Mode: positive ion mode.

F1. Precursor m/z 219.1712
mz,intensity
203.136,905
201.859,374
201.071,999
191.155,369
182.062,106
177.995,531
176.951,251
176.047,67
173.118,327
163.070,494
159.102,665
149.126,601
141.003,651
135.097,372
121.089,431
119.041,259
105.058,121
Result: By mass alone: 173.118 C9H17O3+, 159.102 C8H15O3+. No confident formula. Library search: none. Eluted at 1569 s.

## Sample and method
Organism or sample type: Homo sapiens
Mass spectrometer: LTQ Orbitrap Velos
Strain: Calu-3
Extract: MPLEx chloroform/methanol, organic phase (lipids)
Treatment: pandemic H1N1 influenza virus (Cal04)
Time: 0 h
Material: cultured lung cells, lipid extract
Method: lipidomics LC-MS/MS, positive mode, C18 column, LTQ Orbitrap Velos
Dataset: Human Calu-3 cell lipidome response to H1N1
